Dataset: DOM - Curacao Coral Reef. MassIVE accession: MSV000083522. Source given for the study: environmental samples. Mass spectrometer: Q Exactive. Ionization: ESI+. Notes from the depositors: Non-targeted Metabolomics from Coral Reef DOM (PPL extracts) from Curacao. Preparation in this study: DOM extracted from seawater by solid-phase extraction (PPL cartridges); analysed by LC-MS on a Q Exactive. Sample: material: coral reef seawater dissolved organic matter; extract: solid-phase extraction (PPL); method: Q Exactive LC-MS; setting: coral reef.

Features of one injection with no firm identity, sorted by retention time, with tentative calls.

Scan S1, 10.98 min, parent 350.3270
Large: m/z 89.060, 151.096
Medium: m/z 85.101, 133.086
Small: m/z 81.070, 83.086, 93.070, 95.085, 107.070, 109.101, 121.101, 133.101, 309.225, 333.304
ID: Tentatively 2-[2-(2-tridecoxyethoxy)ethoxy]ethanol, CCCCCCCCCCCCCOCCOCCOCCO or a related isomer (C19H40O4, [M+NH4]+). Class: Organooxygen compounds. Estimated probability 0.54.
Possible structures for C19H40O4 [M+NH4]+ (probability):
  2-[2-(2-tridecoxyethoxy)ethoxy]ethanol, CCCCCCCCCCCCCOCCOCCOCCO: 54%
  none of these: 46%
Annotated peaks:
  151.096 = C6H15O4+
  133.101 = C10H13+
  109.101 = C8H13+
  107.070 = C4H11O3+
  95.085 = C7H11+
  93.070 = C7H9+
  85.101 = C6H13+
  83.086 = C6H11+
  81.070 = C6H9+

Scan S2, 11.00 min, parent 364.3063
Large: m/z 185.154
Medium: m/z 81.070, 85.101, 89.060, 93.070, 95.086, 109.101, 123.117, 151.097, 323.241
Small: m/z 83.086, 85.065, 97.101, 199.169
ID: Likely formula C19H38O5 ([M+NH4]+, ion C19H42NO5+). A better scan would help confirm this. Estimated probability 0.78.
Annotated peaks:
  199.169 = C12H23O2+
  185.154 = C11H21O2+
  151.097 = C6H15O4+
  123.117 = C9H15+
  109.101 = C8H13+
  97.101 = C7H13+
  95.086 = C7H11+
  93.070 = C7H9+
  85.101 = C6H13+
  85.065 = C5H9O+
  83.086 = C6H11+
  81.070 = C6H9+

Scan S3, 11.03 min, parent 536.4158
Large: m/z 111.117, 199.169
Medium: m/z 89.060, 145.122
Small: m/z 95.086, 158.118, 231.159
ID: Likely formula C28H54O8 ([M+NH4]+, ion C28H58NO8+). Estimated probability 0.75.
Annotated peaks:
  231.159 = C12H23O4+
  199.169 = C12H23O2+
  158.118 = C8H16NO2+
  145.122 = C8H17O2+
  111.117 = C8H15+

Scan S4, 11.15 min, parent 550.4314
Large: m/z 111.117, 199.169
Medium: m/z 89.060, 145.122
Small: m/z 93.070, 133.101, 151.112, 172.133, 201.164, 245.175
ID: Ion formula probably C29H60NO8+. Another ion of the same compound would help confirm this. Estimated probability 0.71.
Annotated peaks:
  245.175 = C13H25O4+
  199.169 = C12H23O2+
  172.133 = C9H18NO2+
  145.122 = C8H17O2+
  111.117 = C8H15+

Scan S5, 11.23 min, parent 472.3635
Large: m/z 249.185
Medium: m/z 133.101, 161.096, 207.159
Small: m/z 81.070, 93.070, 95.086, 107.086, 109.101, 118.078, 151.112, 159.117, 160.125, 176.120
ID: Ion formula probably C26H50NO6+. Another ion of the same compound would help confirm this. Estimated probability 0.66.
Annotated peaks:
  249.185 = C16H25O2+
  207.159 = C10H23O4+
  161.096 = C11H13O+
  159.117 = C12H15+
  151.112 = C10H15O+
  133.101 = C10H13+
  109.101 = C8H13+
  107.086 = C8H11+
  95.086 = C7H11+
  93.070 = C7H9+
  81.070 = C6H9+

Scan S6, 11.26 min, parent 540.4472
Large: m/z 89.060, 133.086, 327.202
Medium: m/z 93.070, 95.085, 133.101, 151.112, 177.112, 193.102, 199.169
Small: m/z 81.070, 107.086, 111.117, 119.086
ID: Ion formula probably C28H62NO8+. Estimated probability 0.62.
Possible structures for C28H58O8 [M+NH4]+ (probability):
  CCCCCCCCCCCCCCOCCOCCOCCOCCOCCOCCOCCO: 29%
  none of these: 71%
Annotated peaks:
  327.202 = C14H31O8+
  199.169 = C12H23O2+
  151.112 = C10H15O+
  133.101 = C10H13+
  119.086 = C9H11+
  111.117 = C8H15+
  107.086 = C8H11+
  95.085 = C7H11+
  93.070 = C7H9+
  81.070 = C6H9+

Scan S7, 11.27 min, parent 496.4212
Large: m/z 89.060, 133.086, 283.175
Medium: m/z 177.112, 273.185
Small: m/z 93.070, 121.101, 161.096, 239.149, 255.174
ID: Likely formula C26H54O7 ([M+NH4]+, ion C26H58NO7+). Estimated probability 0.89.
Possible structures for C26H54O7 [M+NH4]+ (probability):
  3,6,9,12,15,18-Hexaoxadotriacontan-1-ol, CCCCCCCCCCCCCCOCCOCCOCCOCCOCCOCCO: 30%
  CCCCCCCCCCCCC(C)OCCOCCOCCOCCOCCOCCO (in silico): 7%
  none of these: 63%
Annotated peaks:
  283.175 = C12H27O7+
  239.149 = C10H23O6+
  93.070 = C7H9+

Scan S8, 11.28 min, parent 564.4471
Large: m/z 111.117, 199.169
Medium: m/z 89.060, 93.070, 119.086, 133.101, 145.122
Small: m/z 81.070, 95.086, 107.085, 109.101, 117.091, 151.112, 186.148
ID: Tentative formulas, best first: C30H62NO8+ (100% of fragment height). The first would be C30H58O8 as [M+NH4]+. Assuming C30H62NO8+: peaks explained: 199.169 C12H23O2+, 186.148 C10H20NO2+, 151.112 C10H15O+, 145.122 C8H17O2+, 133.101 C10H13+, 119.086 C9H11+, 117.091 C6H13O2+, 111.117 C8H15+, 109.101 C8H13+, 107.085 C8H11+, 95.086 C7H11+, 93.070 C7H9+, 81.070 C6H9+. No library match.

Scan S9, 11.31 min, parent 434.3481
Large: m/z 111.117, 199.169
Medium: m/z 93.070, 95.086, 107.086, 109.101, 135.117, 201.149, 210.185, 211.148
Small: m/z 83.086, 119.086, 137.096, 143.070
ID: The ion is C23H48NO6+. A better scan would help confirm this. Estimated probability 0.90.
Annotated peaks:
  211.148 = C16H19+
  210.185 = C13H24NO+
  201.149 = C11H21O3+
  199.169 = C12H23O2+
  143.070 = C7H11O3+
  137.096 = C9H13O+
  135.117 = C10H15+
  119.086 = C9H11+
  111.117 = C8H15+
  109.101 = C8H13+
  107.086 = C8H11+
  95.086 = C7H11+
  93.070 = C7H9+
  83.086 = C6H11+

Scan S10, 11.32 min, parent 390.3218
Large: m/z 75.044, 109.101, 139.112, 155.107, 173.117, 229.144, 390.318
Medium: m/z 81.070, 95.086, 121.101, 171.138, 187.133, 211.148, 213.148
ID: Ion formula probably C21H44NO5+. Estimated probability 0.67.
Annotated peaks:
  390.318 = precursor
  213.148 = C12H21O3+
  211.148 = C16H19+
  187.133 = C10H19O3+
  173.117 = C9H17O3+
  171.138 = C10H19O2+
  155.107 = C9H15O2+
  139.112 = C9H15O+
  109.101 = C8H13+
  95.086 = C7H11+
  81.070 = C6H9+
  75.044 = C3H7O2+

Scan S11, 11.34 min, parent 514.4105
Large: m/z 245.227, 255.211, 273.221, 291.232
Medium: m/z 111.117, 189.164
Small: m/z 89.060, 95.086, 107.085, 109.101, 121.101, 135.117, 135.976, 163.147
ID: Ion formula probably C29H56NO6+. Estimated probability 0.58.
Annotated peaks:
  273.221 = C19H29O+
  255.211 = C19H27+
  245.227 = C18H29+
  189.164 = C14H21+
  163.147 = C12H19+
  135.117 = C10H15+
  111.117 = C8H15+
  109.101 = C8H13+
  107.085 = C8H11+
  95.086 = C7H11+

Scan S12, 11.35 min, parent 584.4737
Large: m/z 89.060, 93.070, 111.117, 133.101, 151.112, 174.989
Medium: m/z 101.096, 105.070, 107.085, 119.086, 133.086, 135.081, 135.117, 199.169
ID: Likely formula C30H62O9 ([M+NH4]+, ion C30H66NO9+). A better scan would help confirm this. Estimated probability 0.83.
Annotated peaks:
  199.169 = C12H23O2+
  151.112 = C10H15O+
  135.117 = C10H15+
  135.081 = C9H11O+
  133.101 = C10H13+
  133.086 = C6H13O3+
  119.086 = C9H11+
  111.117 = C8H15+
  107.085 = C8H11+
  105.070 = C8H9+
  101.096 = C6H13O+
  93.070 = C7H9+
  89.060 = C4H9O2+

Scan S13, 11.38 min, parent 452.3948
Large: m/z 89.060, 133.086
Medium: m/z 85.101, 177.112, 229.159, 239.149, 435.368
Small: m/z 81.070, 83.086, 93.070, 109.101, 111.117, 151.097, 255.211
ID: Tentatively CCCCCCCCCCCCCCOCCOCCOCCOCCOCCO or a related isomer (C24H50O6, [M+NH4]+). Estimated probability 0.52.
Possible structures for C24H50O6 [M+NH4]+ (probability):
  CCCCCCCCCCCCCCOCCOCCOCCOCCOCCO: 22%
  none of these: 78%
Annotated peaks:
  435.368 = C24H51O6+
  239.149 = C10H23O6+
  151.097 = C6H15O4+
  111.117 = C8H15+
  109.101 = C8H13+
  93.070 = C7H9+
  85.101 = C6H13+
  83.086 = C6H11+
  81.070 = C6H9+

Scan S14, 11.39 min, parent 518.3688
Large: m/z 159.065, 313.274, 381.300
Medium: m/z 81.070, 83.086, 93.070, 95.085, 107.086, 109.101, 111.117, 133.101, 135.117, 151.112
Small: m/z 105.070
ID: Ion formula probably C27H52NO8+. Estimated probability 0.57.
Possible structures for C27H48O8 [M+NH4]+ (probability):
  2,3-diacetyloxypropyl 9-acetyloxyoctadecanoate, CCCCCCCCCC(CCCCCCCC(=O)OCC(COC(C)=O)OC(C)=O)OC(C)=O: 14%
  2,3-diacetyloxypropyl 12-acetyloxyoctadecanoate, CCCCCCC(CCCCCCCCCCC(=O)OCC(COC(C)=O)OC(C)=O)OC(C)=O: 11%
  2,3-diacetyloxypropyl 10-acetyloxyoctadecanoate, CCCCCCCCC(CCCCCCCCC(=O)OCC(COC(C)=O)OC(C)=O)OC(C)=O: 8%
  1,3-diacetyloxypropan-2-yl 9-acetyloxyoctadecanoate, CCCCCCCCCC(CCCCCCCC(=O)OC(COC(C)=O)COC(C)=O)OC(C)=O: 6%
  2,3-diacetyloxypropyl 3-acetyloxyoctadecanoate, CCCCCCCCCCCCCCCC(CC(=O)OCC(COC(C)=O)OC(C)=O)OC(C)=O: 4%
  none of these: 57%
Annotated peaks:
  381.300 = C23H41O4+
  313.274 = C19H37O3+
  159.065 = C7H11O4+
  151.112 = C10H15O+
  135.117 = C10H15+
  133.101 = C10H13+
  111.117 = C8H15+
  109.101 = C8H13+
  107.086 = C8H11+
  105.070 = C8H9+
  95.085 = C7H11+
  93.070 = C7H9+
  83.086 = C6H11+
  81.070 = C6H9+

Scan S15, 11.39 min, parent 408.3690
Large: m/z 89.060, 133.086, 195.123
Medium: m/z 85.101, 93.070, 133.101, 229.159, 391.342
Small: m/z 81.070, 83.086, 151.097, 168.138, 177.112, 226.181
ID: Mass differences fit NH3 to 391.342. Low-mass fragments fit 168.138 C10H18NO+, 151.097 C6H15O4+, 133.101 C10H13+, 133.086 C6H13O3+, 93.070 C7H9+, 89.060 C4H9O2+, 85.101 C6H13+, 83.086 C6H11+, 81.070 C6H9+. Formula: undetermined. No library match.

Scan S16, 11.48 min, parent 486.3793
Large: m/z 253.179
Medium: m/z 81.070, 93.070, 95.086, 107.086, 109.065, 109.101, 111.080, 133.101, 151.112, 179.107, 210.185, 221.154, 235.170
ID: Likely formula C27H48O6 ([M+NH4]+, ion C27H52NO6+). Estimated probability 0.79.
Annotated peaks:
  253.179 = C15H25O3+
  235.170 = C15H23O2+
  221.154 = C14H21O2+
  210.185 = C13H24NO+
  179.107 = C11H15O2+
  151.112 = C10H15O+
  133.101 = C10H13+
  111.080 = C7H11O+
  109.101 = C8H13+
  109.065 = C7H9O+
  107.086 = C8H11+
  95.086 = C7H11+
  93.070 = C7H9+
  81.070 = C6H9+

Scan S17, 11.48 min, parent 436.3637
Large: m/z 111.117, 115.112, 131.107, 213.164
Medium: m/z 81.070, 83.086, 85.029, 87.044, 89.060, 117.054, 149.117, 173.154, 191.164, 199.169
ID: Likely formula C23H46O6 ([M+NH4]+, ion C23H50NO6+). A better scan would help confirm this. Estimated probability 0.75.
Annotated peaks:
  213.164 = C16H21+
  199.169 = C12H23O2+
  191.164 = C10H23O3+
  173.154 = C10H21O2+
  149.117 = C7H17O3+
  131.107 = C7H15O2+
  117.054 = C5H9O3+
  115.112 = C7H15O+
  111.117 = C8H15+
  87.044 = C4H7O2+
  85.029 = C4H5O2+
  83.086 = C6H11+
  81.070 = C6H9+

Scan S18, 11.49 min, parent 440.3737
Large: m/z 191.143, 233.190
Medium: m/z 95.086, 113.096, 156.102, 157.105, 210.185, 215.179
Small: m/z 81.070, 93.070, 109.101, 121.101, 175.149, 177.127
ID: Ion formula probably C26H50NO4+. Estimated probability 0.81.
Possible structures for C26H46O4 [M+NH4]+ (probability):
  CCC1C(O)C2C3CCC(C(C)CCCO)C3(C)CC(O)C2C2(C)CCC(O)CC12: 15%
  CCC1C(O)C2C(C)CCC(C(C)CCC(=O)O)CCCC2C2(C)CCC(O)CC12: 6%
  none of these: 79%
Annotated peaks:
  233.190 = C16H25O+
  215.179 = C16H23+
  210.185 = C13H24NO+
  191.143 = C13H19O+
  177.127 = C12H17O+
  175.149 = C13H19+
  156.102 = C8H14NO2+
  113.096 = C7H13O+
  109.101 = C8H13+
  95.086 = C7H11+
  93.070 = C7H9+
  81.070 = C6H9+

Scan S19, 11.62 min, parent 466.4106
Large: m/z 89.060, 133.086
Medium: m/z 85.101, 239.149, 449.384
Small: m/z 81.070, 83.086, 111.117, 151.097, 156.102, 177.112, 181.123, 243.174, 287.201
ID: Tentatively CCCCCCCCCCCCCCCOCCOCCOCCOCCOCCO or a related isomer (C25H52O6, [M+NH4]+). Estimated probability 0.51.
Possible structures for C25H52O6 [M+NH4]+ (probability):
  CCCCCCCCCCCCCCCOCCOCCOCCOCCOCCO: 51%
  none of these: 49%
Annotated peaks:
  449.384 = C25H53O6+
  239.149 = C10H23O6+
  181.123 = C11H17O2+
  156.102 = C8H14NO2+
  151.097 = C6H15O4+
  111.117 = C8H15+
  85.101 = C6H13+
  83.086 = C6H11+
  81.070 = C6H9+

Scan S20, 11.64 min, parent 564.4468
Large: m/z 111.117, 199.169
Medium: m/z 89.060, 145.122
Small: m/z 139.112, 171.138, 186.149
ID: Tentative formulas, best first: C30H62NO8+ (100% of fragment height). The first would be C30H58O8 as [M+NH4]+. Assuming C30H62NO8+: main product ions: 199.169 C12H23O2+, 186.149 C10H20NO2+, 145.122 C8H17O2+, 139.112 C9H15O+, 111.117 C8H15+. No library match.

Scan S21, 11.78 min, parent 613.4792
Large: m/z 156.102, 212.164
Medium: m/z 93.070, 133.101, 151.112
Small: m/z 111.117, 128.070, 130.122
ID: Tentative formulas, best first: C34H65N2O7+ (97% of fragment height). Assuming C34H65N2O7+: peaks explained: 212.164 C12H22NO2+, 156.102 C8H14NO2+, 151.112 C10H15O+, 133.101 C10H13+, 128.070 C6H10NO2+, 111.117 C8H15+, 93.070 C7H9+. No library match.

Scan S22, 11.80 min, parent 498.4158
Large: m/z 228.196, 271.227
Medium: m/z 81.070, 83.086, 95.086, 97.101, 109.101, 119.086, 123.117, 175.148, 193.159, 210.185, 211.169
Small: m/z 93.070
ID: Ion formula probably C29H56NO5+. Estimated probability 0.88.
Annotated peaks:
  271.227 = C16H31O3+
  228.196 = C13H26NO2+
  211.169 = C13H23O2+
  210.185 = C13H24NO+
  193.159 = C13H21O+
  175.148 = C13H19+
  123.117 = C9H15+
  119.086 = C9H11+
  109.101 = C8H13+
  97.101 = C7H13+
  95.086 = C7H11+
  93.070 = C7H9+
  83.086 = C6H11+
  81.070 = C6H9+

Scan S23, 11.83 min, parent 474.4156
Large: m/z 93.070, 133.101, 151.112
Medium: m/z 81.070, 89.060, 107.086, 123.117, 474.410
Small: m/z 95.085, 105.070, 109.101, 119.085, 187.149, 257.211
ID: Ion formula probably C27H56NO5+. Another ion of the same compound would help confirm this. Estimated probability 0.58.
Annotated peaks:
  474.410 = precursor
  257.211 = C15H29O3+
  187.149 = C14H19+
  151.112 = C10H15O+
  133.101 = C10H13+
  123.117 = C9H15+
  119.085 = C9H11+
  109.101 = C8H13+
  107.086 = C8H11+
  105.070 = C8H9+
  95.085 = C7H11+
  93.070 = C7H9+
  81.070 = C6H9+

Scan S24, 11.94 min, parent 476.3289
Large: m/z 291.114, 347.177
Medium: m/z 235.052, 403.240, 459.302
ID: Tentatively bis(2,4-ditert-butylphenyl) hydrogen phosphite, CC(C)(C)c1ccc(OP(O)Oc2ccc(C(C)(C)C)cc2C(C)(C)C)c(C(C)(C)C)c1 (C28H43O3P, [M+NH4]+). Estimated probability 0.57.
Possible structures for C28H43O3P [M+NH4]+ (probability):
  bis(2,4-ditert-butylphenyl) hydrogen phosphite, CC(C)(C)c1ccc(OP(O)Oc2ccc(C(C)(C)C)cc2C(C)(C)C)c(C(C)(C)C)c1: 57%
  none of these: 43%
Annotated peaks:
  459.302 = C28H44O3P+
  403.240 = C24H36O3P+
  347.177 = C20H28O3P+
  291.114 = C16H20O3P+
  235.052 = C12H12O3P+

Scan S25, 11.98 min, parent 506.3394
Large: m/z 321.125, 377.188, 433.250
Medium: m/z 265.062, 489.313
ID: Tentatively bis(2,4-ditert-butylphenyl) methyl phosphate, COP(=O)(Oc1ccc(C(C)(C)C)cc1C(C)(C)C)Oc1ccc(C(C)(C)C)cc1C(C)(C)C (C29H45O4P, [M+NH4]+). Estimated probability 0.64.
Possible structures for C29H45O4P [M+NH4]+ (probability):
  bis(2,4-ditert-butylphenyl) methyl phosphate, COP(=O)(Oc1ccc(C(C)(C)C)cc1C(C)(C)C)Oc1ccc(C(C)(C)C)cc1C(C)(C)C: 64%
  none of these: 36%
Annotated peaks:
  489.313 = C29H46O4P+
  433.250 = C25H38O4P+
  377.188 = C21H30O4P+
  321.125 = C17H22O4P+
  265.062 = C13H14O4P+

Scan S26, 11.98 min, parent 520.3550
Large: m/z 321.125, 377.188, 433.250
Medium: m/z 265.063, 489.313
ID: Mass differences fit CH5N to 489.313. Tentative formulas, best first: C30H51NO4P+ (100% of fragment height). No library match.

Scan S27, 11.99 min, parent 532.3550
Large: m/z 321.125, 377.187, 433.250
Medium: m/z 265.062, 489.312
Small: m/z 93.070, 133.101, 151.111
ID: Low-mass fragments fit 151.111 C10H15O+, 93.070 C7H9+. Tentative formulas, best first: C31H51NO4P+ (100% of fragment height). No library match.

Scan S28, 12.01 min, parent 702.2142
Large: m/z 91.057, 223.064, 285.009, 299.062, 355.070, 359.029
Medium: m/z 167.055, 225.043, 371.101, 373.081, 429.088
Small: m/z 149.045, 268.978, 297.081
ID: Likely siloxane background ion. Estimated probability 0.95.

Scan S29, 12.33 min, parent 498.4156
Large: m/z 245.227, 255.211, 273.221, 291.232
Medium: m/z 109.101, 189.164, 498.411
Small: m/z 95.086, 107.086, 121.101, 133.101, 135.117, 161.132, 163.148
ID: Ion formula probably C29H56NO5+.
Annotated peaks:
  498.411 = precursor
  273.221 = C19H29O+
  255.211 = C19H27+
  245.227 = C18H29+
  189.164 = C14H21+
  163.148 = C12H19+
  161.132 = C12H17+
  135.117 = C10H15+
  133.101 = C10H13+
  109.101 = C8H13+
  107.086 = C8H11+
  95.086 = C7H11+
